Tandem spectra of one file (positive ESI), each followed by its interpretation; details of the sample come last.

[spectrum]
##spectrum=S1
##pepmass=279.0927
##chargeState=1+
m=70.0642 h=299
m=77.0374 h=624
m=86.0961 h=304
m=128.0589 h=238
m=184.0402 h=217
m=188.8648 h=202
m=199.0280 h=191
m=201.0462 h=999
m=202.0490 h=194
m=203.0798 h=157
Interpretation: Mass differences fit C6H6 to 201.0462. Fragments with one fitting formula: 70.0642 C4H8N+. No formula scored well. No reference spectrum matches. Elutes at 407 s.

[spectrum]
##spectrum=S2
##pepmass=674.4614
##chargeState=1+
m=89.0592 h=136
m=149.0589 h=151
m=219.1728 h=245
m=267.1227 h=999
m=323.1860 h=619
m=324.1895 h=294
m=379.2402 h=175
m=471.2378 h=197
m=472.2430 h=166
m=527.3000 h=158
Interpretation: [M+NH4]+ of C39H60O8, probably CC(C)(C)c1cc(CCC(=O)OCC(CO)(CO)COC(=O)CCc2cc(C(C)(C)C)c(O)c(C(C)(C)C)c2)cc(C(C)(C)C)c1O. Estimated probability 0.74. Elutes at 405 s.
Peak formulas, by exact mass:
- 149.0589 = C9H9O2+
- 267.1227 = C14H19O5+
- 323.1860 = C18H27O5+
- 472.2430 = C27H36O7+•
Ranked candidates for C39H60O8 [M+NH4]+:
- CC(C)(C)c1cc(CCC(=O)OCC(CO)(CO)COC(=O)CCc2cc(C(C)(C)C)c(O)c(C(C)(C)C)c2)cc(C(C)(C)C)c1O, p=0.74
- none of these, p=0.26

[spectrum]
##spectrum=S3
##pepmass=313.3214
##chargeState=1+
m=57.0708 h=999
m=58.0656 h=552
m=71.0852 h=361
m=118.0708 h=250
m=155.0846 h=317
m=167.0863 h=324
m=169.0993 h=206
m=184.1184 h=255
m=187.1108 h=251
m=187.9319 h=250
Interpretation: Tentative composition C19H41N2O+. Elutes at 407 s.

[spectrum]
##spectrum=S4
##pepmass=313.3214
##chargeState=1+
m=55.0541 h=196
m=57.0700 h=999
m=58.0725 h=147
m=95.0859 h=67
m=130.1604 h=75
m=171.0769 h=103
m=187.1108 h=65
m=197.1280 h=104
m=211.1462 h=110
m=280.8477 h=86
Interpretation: Likely formula C19H40N2O ([M+H]+, ion C19H41N2O+). Estimated probability 0.80. Elutes at 405 s.
Peak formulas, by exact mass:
- 55.0541 = C4H7+
- 57.0700 = C4H9+
- 95.0859 = C7H11+
Ranked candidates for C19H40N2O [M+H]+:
- N-[3-(dimethylamino)propyl]tetradecanamide, CCCCCCCCCCCCCC(=O)NCCCN(C)C, p=0.14
- octadecylurea, CCCCCCCCCCCCCCCCCCNC(N)=O, p=0.14
- none of these, p=0.72

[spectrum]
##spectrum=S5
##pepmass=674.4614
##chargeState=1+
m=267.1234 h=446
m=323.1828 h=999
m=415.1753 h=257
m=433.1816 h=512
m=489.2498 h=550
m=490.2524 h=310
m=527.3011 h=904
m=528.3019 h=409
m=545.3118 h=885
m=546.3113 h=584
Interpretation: Ion formula C39H64NO8+; adduct and structure open. A better scan would help confirm this. Elutes at 406 s.

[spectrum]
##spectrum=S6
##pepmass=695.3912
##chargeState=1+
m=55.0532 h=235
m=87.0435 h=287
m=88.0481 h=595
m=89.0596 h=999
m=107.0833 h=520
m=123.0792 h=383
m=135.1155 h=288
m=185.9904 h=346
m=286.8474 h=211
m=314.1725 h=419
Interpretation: Tentative composition C39H60KO8+. Another ion of the same compound would help confirm this. Elutes at 408 s.

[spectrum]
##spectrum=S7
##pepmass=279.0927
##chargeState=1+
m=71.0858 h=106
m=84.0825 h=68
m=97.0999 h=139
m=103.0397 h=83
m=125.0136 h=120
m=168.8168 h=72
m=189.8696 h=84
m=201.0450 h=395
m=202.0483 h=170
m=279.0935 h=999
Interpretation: Mass differences fit C6H6 to 201.0450. Fragments with one fitting formula: 71.0858 C5H11+. No formula scored well. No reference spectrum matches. Elutes at 407 s.

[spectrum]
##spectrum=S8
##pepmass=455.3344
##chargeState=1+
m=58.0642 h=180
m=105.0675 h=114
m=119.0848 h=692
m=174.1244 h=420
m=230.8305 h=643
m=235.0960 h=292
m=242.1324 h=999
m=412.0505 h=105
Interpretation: Tentative composition C24H48NaO6+. A better scan would help confirm this. Elutes at 410 s.

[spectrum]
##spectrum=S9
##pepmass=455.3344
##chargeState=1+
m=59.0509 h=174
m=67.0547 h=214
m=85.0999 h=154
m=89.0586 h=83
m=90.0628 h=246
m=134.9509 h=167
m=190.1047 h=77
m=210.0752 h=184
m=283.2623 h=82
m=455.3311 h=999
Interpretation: Tentative composition C24H48NaO6+. A better scan would help confirm this. Elutes at 413 s.

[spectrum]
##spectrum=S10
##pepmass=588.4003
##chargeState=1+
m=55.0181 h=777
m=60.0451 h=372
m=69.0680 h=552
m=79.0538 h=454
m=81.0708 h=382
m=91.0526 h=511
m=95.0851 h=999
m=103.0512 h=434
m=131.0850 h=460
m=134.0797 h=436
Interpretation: A weak lead: LPC 21:0, C29H60NO7P, [M+Na]+. A better scan would help confirm this. Estimated probability 0.53. Elutes at 403 s.
Peak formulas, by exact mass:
- 55.0181 = C3H3O+
- 60.0451 = C2H6NO+
- 79.0538 = C6H7+
- 95.0851 = C7H11+
- 131.0850 = C10H11+

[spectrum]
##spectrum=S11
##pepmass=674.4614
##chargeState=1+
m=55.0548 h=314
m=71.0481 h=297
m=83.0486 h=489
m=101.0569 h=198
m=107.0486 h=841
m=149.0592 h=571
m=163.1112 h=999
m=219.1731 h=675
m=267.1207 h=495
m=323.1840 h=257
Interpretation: [M+NH4]+ of C39H60O8; best candidate, uncertain: CC(C)(C)c1cc(CCC(=O)OCC(CO)(CO)COC(=O)CCc2cc(C(C)(C)C)c(O)c(C(C)(C)C)c2)cc(C(C)(C)C)c1O. Class: Benzene and substituted derivatives. Estimated probability 0.59. Elutes at 405 s.
Peak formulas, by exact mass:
- 55.0548 = C4H7+
- 71.0481 = C4H7O+
- 83.0486 = C5H7O+
- 107.0486 = C7H7O+
- 149.0592 = C9H9O2+
- 163.1112 = C11H15O+
- 219.1731 = C15H23O+
- 323.1840 = C18H27O5+
Ranked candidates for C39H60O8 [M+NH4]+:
- CC(C)(C)c1cc(CCC(=O)OCC(CO)(CO)COC(=O)CCc2cc(C(C)(C)C)c(O)c(C(C)(C)C)c2)cc(C(C)(C)C)c1O, p=0.59
- CC(C)(C)c1cc(CCC(=O)OCC(C)(COC(=O)CCc2cc(C(C)(C)C)c(O)c(C(C)(C)C)c2)C(O)O)cc(C(C)(C)C)c1O, p=0.03
- none of these, p=0.38

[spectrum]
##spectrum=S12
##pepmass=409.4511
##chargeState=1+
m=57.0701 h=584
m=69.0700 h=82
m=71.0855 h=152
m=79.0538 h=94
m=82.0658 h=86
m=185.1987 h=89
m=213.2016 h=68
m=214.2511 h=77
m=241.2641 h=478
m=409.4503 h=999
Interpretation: Likely formula C27H56N2 ([M+H]+, ion C27H57N2+). Class: Organonitrogen compounds. Estimated probability 0.83. Elutes at 415 s.
Peak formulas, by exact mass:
- 57.0701 = C4H9+
- 69.0700 = C5H9+
- 71.0855 = C5H11+
- 79.0538 = C6H7+
- 82.0658 = C5H8N+
- 241.2641 = C15H33N2+
- 409.4503 = precursor

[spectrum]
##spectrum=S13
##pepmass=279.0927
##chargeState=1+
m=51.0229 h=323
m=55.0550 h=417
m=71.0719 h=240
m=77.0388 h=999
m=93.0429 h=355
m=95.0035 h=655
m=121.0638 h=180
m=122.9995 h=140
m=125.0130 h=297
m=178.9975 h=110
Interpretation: Tentative composition C18H16OP+. Elutes at 407 s.

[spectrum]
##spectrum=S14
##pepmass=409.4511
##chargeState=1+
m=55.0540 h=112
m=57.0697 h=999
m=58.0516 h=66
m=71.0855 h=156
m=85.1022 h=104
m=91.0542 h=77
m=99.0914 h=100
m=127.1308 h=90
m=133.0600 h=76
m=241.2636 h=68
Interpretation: Tentative composition C27H57N2+. Estimated probability 0.64. Elutes at 415 s.
Peak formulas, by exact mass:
- 55.0540 = C4H7+
- 57.0697 = C4H9+
- 71.0855 = C5H11+
- 99.0914 = C5H11N2+
- 241.2636 = C15H33N2+
Ranked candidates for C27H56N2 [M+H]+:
- 1-N',1-N'-didodecylprop-1-ene-1,1-diamine, CC=C(N)N(CCCCCCCCCCCC)CCCCCCCCCCCC, p=0.14
- none of these, p=0.86

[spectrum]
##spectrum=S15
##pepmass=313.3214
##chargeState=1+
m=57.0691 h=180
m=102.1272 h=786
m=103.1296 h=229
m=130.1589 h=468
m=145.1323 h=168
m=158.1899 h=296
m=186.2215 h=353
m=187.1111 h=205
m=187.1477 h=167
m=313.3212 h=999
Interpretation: Tentative composition C19H41N2O+. Estimated probability 0.84. Elutes at 405 s.
Peak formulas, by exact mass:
- 57.0691 = C4H9+
- 102.1272 = C6H16N+
- 130.1589 = C8H20N+
- 158.1899 = C10H24N+
- 186.2215 = C12H28N+
- 313.3212 = precursor
Ranked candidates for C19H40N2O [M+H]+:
- 1-dodecyl-3-hexylurea, CCCCCCCCCCCCNC(=O)NCCCCCC, p=0.14
- 1-(3,3-dimethylbutyl)-3-dodecylurea, CCCCCCCCCCCCNC(=O)NCCC(C)(C)C, p=0.05
- 1-decyl-3-octylurea, CCCCCCCCCCNC(=O)NCCCCCCCC, p=0.03
- none of these, p=0.78

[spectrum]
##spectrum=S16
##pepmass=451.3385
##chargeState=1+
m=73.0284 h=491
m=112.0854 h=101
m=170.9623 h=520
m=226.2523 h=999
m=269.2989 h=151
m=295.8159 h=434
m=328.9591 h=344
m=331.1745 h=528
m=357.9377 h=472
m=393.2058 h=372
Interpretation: Tentative composition C25H48NaO5+. A better scan would help confirm this. Much of the strong signal is not assigned to this ion. Elutes at 404 s.

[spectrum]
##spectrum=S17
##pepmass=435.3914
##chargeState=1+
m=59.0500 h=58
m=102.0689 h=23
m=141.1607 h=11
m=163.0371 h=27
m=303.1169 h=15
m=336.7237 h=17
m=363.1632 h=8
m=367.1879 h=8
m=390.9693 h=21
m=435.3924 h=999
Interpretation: Fragments with one fitting formula: 59.0500 C3H7O+. No formula scored well. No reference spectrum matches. Elutes at 407 s.

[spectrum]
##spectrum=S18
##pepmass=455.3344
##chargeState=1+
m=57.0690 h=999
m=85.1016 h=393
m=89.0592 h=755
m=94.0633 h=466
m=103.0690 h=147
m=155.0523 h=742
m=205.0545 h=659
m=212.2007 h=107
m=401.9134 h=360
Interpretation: Tentative composition C24H48NaO6+. A better scan would help confirm this. Elutes at 408 s.

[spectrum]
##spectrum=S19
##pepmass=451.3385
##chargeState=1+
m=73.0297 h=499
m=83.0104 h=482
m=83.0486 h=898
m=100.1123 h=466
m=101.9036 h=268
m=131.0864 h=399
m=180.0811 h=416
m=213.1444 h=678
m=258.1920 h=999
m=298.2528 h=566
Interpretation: Tentative composition C25H48NaO5+. A better scan would help confirm this. Elutes at 404 s.

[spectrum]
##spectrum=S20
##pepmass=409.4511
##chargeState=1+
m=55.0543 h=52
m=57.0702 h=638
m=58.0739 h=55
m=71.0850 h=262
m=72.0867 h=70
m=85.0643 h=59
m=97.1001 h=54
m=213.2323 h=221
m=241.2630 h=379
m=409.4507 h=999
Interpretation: Likely formula C27H56N2 ([M+H]+, ion C27H57N2+). Class: Organonitrogen compounds. Estimated probability 0.85. Elutes at 413 s.
Peak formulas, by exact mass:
- 55.0543 = C4H7+
- 57.0702 = C4H9+
- 71.0850 = C5H11+
- 97.1001 = C7H13+
- 213.2323 = C13H29N2+
- 241.2630 = C15H33N2+
- 409.4507 = precursor

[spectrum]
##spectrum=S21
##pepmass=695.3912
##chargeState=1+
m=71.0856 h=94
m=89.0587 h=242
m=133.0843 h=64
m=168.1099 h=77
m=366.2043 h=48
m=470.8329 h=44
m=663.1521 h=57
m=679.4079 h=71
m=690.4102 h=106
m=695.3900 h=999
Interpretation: Tentative composition C39H60KO8+. Another ion of the same compound would help confirm this. Elutes at 408 s.

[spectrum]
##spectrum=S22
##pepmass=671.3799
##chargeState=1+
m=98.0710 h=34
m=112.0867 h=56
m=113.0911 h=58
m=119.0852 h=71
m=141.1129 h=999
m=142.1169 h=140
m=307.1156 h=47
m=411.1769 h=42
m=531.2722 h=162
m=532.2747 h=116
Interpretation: Fragments with one fitting formula: 141.1129 C6H13N4+, 119.0852 C9H11+, 112.0867 C5H10N3+. No formula scored well. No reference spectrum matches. Elutes at 412 s.

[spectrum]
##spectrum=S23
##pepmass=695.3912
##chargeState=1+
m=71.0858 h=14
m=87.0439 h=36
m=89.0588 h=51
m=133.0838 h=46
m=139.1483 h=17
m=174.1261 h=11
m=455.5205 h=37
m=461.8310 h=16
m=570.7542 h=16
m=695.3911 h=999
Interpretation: Tentative composition C39H60KO8+. Another ion of the same compound would help confirm this. Elutes at 403 s.

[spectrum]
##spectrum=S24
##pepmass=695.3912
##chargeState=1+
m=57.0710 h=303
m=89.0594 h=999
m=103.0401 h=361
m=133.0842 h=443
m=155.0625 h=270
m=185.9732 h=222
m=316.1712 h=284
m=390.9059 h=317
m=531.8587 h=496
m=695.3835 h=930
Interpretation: Fragments with one fitting formula: 89.0594 C4H9O2+. No formula scored well. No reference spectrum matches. Elutes at 403 s.

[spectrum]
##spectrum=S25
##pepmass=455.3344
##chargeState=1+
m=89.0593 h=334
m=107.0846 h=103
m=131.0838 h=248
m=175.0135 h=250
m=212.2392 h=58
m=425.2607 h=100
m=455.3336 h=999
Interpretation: Tentative composition C24H48NaO6+. A better scan would help confirm this. Estimated probability 0.83. Elutes at 411 s.
Peak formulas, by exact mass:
- 107.0846 = C8H11+
- 455.3336 = precursor
Ranked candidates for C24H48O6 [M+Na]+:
- 3-(2,3-Dihydroxypropoxy)-2-hydroxypropyl stearate, CCCCCCCCCCCCCCCCCC(=O)OCC(O)COCC(O)CO, p=0.13
- 2-(hydroxymethyl)-6-(16-methylheptadecoxy)oxane-3,4,5-triol, CC(C)CCCCCCCCCCCCCCCOC1OC(CO)C(O)C(O)C1O, p=0.05
- none of these, p=0.82

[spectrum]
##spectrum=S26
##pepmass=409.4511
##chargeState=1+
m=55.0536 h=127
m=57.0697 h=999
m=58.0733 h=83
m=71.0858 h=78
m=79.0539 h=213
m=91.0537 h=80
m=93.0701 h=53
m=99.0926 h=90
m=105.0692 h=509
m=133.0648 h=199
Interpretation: Likely formula C27H56N2 ([M+H]+, ion C27H57N2+). Estimated probability 0.72. Elutes at 411 s.
Peak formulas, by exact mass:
- 55.0536 = C4H7+
- 57.0697 = C4H9+
- 71.0858 = C5H11+
- 79.0539 = C6H7+
- 93.0701 = C7H9+

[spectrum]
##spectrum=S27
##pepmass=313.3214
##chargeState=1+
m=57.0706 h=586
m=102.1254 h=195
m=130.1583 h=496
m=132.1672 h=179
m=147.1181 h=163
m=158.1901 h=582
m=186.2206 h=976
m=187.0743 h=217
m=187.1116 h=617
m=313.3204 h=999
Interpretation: Likely formula C19H40N2O ([M+H]+, ion C19H41N2O+). Estimated probability 0.70. Elutes at 406 s.
Peak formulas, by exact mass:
- 57.0706 = C4H9+
- 130.1583 = C8H20N+
- 158.1901 = C10H24N+
- 186.2206 = C12H28N+
- 313.3204 = precursor

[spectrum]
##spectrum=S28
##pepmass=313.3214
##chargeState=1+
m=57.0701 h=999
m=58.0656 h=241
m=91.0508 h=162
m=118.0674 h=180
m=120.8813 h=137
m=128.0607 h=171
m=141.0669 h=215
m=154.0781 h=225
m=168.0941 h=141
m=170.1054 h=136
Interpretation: Tentative composition C19H41N2O+. Elutes at 405 s.

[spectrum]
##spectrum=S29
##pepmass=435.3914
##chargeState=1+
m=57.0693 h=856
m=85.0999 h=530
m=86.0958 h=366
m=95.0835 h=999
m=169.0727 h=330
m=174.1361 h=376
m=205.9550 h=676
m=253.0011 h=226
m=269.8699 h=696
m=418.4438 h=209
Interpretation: Fragments with one fitting formula: 86.0958 C5H12N+, 57.0693 C4H9+. No formula scored well. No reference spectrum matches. Elutes at 406 s.

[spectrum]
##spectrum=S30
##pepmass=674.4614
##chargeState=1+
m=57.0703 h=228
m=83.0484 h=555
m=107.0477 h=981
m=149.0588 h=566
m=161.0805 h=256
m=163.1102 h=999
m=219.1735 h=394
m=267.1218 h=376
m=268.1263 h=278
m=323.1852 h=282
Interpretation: Ion formula C39H64NO8+; adduct and structure open. A better scan would help confirm this. Elutes at 406 s.

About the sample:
Organism or sample type: Tunicata
Instrument: 6545 Q-TOF LC/MS
Preparation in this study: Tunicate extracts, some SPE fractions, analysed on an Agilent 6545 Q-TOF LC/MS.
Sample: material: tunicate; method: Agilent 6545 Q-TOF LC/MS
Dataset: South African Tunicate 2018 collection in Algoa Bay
